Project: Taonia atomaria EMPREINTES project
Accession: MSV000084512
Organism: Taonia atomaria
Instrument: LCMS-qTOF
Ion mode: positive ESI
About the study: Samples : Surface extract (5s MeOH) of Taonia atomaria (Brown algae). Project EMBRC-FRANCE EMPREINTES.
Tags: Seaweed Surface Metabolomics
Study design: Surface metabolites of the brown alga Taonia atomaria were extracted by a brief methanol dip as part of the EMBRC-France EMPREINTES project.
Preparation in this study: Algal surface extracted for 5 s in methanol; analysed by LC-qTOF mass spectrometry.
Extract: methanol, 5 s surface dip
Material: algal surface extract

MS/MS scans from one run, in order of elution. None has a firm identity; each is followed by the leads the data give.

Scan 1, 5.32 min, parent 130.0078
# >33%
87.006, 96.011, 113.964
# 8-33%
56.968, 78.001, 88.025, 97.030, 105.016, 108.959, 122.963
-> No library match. No formula scored well. Small ions: 97.030 C5H5O2+.

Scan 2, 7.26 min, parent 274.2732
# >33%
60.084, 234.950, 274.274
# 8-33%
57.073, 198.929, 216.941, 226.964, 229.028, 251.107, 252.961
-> Ion formula probably C16H36NO2+. Much of the strong signal is not assigned to this ion.

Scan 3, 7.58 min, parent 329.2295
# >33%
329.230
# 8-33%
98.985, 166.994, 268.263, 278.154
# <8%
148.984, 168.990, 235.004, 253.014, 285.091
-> Ion formula probably C18H33O5+. The call may need more than this one scan.

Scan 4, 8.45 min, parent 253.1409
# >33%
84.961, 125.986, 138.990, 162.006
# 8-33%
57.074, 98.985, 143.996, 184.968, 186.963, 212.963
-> Ion formula probably C12H22NaO4+. The call may need more than this one scan. Much of the strong signal is not assigned to this ion.

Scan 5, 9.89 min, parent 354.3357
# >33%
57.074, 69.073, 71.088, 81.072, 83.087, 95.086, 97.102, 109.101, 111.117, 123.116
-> The ion is C22H44NO2+.

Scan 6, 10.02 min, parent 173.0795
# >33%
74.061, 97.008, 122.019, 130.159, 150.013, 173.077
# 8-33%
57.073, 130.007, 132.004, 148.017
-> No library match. No formula scored well.

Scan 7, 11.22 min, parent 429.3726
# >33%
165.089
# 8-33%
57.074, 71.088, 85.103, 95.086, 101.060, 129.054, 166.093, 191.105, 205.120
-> The ion is C29H49O2+. A better scan would help confirm this.

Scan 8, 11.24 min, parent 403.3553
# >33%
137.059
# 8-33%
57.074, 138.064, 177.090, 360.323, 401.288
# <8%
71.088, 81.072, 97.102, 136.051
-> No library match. Formula candidates: C27H47O2+ 0.63. If C27H47O2+: assigned ions: 177.090 C11H13O2+, 137.059 C8H9O2+, 97.102 C7H13+.

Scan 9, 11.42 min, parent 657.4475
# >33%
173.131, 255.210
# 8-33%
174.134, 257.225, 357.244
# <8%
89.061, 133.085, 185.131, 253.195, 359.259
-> Ion C43H61O5+, likely [M+H]+ of C43H60O5; structure open.

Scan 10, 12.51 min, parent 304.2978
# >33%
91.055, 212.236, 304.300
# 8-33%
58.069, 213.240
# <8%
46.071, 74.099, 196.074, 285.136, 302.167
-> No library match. Formula candidates: C21H38N+ 0.69. If C21H38N+: peaks explained: 212.236 C14H30N+, 91.055 C7H7+.

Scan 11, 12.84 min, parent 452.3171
# >33%
89.061 [C4H9O2+], 133.085 [C6H13O3+], 145.121 [C8H17O2+], 155.069, 163.132 [C8H19O3+]
# 8-33%
45.039, 74.099, 157.084, 239.147 [C10H23O6+], 317.195
-> [M+NH4]+ of C22H42O8, probably Bis[2-(2-butoxyethoxy)ethyl] hexandioate, CCCCOCCOCCOC(=O)CCCCC(=O)OCCOCCOCCCC.
Structure candidates for C22H42O8 [M+NH4]+, most likely first: Bis[2-(2-butoxyethoxy)ethyl] hexandioate, CCCCOCCOCCOC(=O)CCCCC(=O)OCCOCCOCCCC 0.70; not listed 0.30

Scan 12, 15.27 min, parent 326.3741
# >33%
326.379 [C22H48N+ precursor]
# 8-33%
186.220 [C12H28N+]
# <8%
57.074, 59.053, 71.088, 98.985, 184.205 [C12H26N+], 187.224
-> Ion formula probably C22H48N+. A better scan would help confirm this.
